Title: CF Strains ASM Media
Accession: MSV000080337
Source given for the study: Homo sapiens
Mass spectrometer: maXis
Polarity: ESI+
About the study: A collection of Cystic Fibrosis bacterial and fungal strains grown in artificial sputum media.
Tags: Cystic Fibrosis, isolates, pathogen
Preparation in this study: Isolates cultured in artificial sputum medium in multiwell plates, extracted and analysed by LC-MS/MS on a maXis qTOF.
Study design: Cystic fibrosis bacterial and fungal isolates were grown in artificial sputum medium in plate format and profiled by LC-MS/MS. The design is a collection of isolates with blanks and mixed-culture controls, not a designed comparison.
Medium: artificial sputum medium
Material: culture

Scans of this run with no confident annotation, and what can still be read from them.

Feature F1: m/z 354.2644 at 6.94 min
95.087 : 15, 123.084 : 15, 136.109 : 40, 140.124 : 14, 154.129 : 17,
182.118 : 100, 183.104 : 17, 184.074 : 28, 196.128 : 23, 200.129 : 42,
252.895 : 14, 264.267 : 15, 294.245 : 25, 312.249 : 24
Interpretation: Likely formula C20H35NO4 ([M+H]+, ion C20H36NO4+). Much of the strong signal is not assigned to this ion.

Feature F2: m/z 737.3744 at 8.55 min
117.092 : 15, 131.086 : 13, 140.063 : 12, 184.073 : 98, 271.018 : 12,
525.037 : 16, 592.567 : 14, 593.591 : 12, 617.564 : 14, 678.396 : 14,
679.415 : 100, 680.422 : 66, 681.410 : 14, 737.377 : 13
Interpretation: Fragments with one fitting formula: 131.086 C10H11+, 117.092 C6H13O2+. No confident formula. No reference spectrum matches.

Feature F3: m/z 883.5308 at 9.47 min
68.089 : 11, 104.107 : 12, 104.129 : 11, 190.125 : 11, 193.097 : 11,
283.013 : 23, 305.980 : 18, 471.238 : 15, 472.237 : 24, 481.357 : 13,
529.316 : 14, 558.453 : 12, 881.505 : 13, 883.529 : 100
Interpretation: Tentative composition C45H81NaO13P+.

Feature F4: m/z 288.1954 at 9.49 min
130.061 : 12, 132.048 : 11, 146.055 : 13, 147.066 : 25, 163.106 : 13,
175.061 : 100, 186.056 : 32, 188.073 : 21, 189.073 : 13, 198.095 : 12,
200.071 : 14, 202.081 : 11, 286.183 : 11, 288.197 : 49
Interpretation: The ion is C18H26NO2+. Much of the strong signal is not assigned to this ion.

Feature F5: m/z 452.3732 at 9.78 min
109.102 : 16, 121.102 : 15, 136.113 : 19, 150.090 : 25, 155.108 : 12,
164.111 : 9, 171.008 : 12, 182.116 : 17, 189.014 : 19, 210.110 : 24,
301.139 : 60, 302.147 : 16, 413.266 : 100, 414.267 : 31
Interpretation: Fragments with one fitting formula: 155.108 C9H15O2+, 136.113 C9H14N+, 121.102 C9H13+, 109.102 C8H13+. No confident formula. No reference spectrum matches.

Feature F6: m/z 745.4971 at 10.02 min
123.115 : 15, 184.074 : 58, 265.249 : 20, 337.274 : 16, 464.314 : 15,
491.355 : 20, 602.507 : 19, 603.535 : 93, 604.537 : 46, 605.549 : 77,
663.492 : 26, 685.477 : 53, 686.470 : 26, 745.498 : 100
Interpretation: Precursor loses C2H4O2 to 685.477. No confident formula. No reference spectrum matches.

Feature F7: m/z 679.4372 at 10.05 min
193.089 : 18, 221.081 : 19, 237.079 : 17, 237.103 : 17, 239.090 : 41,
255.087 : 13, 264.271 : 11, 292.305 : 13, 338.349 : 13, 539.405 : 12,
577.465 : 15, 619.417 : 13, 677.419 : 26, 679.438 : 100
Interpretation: Precursor loses C2H4O2 to 619.417. No confident formula. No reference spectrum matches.

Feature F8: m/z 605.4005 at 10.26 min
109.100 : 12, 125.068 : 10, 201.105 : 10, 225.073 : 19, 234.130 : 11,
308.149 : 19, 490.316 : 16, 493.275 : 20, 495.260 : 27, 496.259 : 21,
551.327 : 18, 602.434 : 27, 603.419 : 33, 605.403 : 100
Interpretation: No confident formula. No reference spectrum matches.

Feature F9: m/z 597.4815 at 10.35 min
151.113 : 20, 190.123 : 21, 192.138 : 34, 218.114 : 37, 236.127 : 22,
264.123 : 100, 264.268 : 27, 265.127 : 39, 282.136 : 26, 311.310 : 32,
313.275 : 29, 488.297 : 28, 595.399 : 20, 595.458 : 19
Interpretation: Fragments with one fitting formula: 151.113 C10H15O+. No confident formula. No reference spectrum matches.

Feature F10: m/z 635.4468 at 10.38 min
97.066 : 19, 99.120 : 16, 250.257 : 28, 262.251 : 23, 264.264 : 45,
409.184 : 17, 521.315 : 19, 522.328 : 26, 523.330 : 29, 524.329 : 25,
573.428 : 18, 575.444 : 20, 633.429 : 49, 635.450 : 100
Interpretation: No confident formula. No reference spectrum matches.

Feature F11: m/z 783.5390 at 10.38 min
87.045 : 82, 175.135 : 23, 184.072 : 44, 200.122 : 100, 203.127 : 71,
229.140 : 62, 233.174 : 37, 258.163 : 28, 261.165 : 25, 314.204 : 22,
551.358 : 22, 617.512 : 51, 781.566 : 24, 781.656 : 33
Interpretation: Fragments with one fitting formula: 87.045 C4H7O2+. No confident formula. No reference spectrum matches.

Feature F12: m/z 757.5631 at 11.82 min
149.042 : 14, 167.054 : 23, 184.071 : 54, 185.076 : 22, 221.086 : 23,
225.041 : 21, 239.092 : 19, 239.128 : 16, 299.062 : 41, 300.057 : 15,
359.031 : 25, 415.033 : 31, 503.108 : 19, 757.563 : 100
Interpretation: Tentative composition C45H78N2O5P+. A better scan would help confirm this.

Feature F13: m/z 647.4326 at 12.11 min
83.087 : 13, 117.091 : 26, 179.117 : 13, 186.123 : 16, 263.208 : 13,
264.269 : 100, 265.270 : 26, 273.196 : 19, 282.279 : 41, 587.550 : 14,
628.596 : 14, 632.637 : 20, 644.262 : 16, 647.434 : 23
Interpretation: No confident formula. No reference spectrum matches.
